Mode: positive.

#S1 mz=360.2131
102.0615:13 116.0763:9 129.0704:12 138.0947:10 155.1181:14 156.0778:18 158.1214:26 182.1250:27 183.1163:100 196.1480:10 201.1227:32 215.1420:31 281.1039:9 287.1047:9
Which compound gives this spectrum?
Tentative composition C16H30N3O6+. The call may need more than this one scan. It comes off at 2.2 min.

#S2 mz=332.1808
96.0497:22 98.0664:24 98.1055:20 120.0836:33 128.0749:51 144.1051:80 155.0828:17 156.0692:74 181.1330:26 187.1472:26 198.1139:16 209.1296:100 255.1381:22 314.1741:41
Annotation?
Ion C14H26N3O6+, likely [M+H]+ of C14H25N3O6; structure open. It comes off at 2.3 min.

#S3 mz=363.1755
110.0745:27 116.0719:23[C5H10NO2+] 120.0848:64 130.0642:14 136.0780:23 152.1093:14 158.0878:22 173.1346:15 174.0784:16 176.0943:41[C8H10N5+] 186.0798:17 204.0870:100 219.1476:16 221.1278:36[C10H15N5O+•]
Best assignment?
Tentatively Thyrotropin releasing hormone, NC(=O)C1CCCN1C(=O)C(Cc1cnc[nH]1)NC(=O)C1CCC(=O)N1 or a related isomer (C16H22N6O4, [M+H]+). The call may need more than this one scan. It comes off at 2.6 min.
Ranked candidates for C16H22N6O4 [M+H]+: 41% Thyrotropin releasing hormone, NC(=O)C1CCCN1C(=O)C(Cc1cnc[nH]1)NC(=O)C1CCC(=O)N1 | 59% something else

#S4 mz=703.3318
116.0726:4 120.0838:5 201.1249:19[C9H17N2O3+] 202.1302:7 213.0906:7 213.1248:100[C10H17N2O3+] 214.1277:14 229.1197:14 261.1510:4[C16H21O3+] 313.1886:4 328.1545:4 491.2173:4 644.0195:5 701.3783:3
Annotation?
Ion C33H47N6O11+, likely [M+H]+ of C33H46N6O11; structure open. It comes off at 3.4 min.

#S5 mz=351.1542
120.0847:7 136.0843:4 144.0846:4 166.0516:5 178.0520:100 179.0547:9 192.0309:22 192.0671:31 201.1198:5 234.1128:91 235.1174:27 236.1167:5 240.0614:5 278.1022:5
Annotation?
Tentative formulas, best first: C17H23N2O6+, score 0.43. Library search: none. It comes off at 3.4 min.

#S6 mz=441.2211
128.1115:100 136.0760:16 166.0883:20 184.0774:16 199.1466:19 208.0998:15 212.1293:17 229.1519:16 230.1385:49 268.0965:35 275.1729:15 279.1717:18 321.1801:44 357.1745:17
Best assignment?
Losses from the precursor: C6H10O5 to 279.1717. Formula: undetermined. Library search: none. It comes off at 3.4 min.

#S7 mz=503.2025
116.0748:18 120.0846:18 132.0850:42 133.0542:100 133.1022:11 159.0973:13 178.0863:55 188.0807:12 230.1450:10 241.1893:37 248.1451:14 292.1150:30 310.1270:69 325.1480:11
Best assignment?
Small ions: 133.1022 C10H13+. Formula: undetermined. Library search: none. It comes off at 3.5 min.

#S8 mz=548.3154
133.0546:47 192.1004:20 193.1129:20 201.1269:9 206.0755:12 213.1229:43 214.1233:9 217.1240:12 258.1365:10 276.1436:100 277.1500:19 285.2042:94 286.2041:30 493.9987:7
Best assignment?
Formula: undetermined. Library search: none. It comes off at 3.5 min.

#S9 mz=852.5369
104.1121:50 146.9853:5[C4H4O4P+] 337.2701:3 359.2466:3 399.2220:5 465.1903:9 466.1944:4 483.2482:99[C23H41NaO7P+] 484.2535:27 485.2568:5 520.3313:2 542.3225:100[C26H50NNaO7P+] 543.3222:27 544.3225:7[C29H48NNaO5P+]
Which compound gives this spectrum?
Tentative composition C44H80NNaO11P+. It comes off at 5.8 min.

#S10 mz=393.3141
157.1048:62 171.1203:22 195.1183:42[C15H15+] 197.1349:20[C15H17+] 209.1342:41[C16H17+] 221.1361:20 223.1499:37[C17H19+] 234.1407:20[C18H18+•] 235.1495:43[C18H19+] 249.1643:100[C19H21+] 250.1710:79[C19H22+•] 251.1775:65 375.3028:60 376.3087:31
Identity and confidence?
Tentative composition C28H41O+. It comes off at 6.6 min.

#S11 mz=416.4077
98.1040:9 103.0960:9 282.3152:63[C19H40N+] 283.3203:13 322.3480:100[C22H44N+] 324.3592:70 325.3611:15 340.3567:34[C22H46NO+] 354.3747:11[C23H48NO+] 355.3702:11 395.4412:25 396.4407:19 398.3897:23 399.3983:9
Annotation?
Tentative composition C25H54NO3+. It comes off at 9.1 min.

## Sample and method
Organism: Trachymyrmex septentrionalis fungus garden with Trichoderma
MS platform: impact
This injection: extract: dichloromethane-methanol 2:1; material: fungus garden; treatment: Trichoderma sp. JKS1879
Data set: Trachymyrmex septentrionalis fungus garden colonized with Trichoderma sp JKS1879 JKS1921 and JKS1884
Tags: Fungus garden, Trichoderma
Accession: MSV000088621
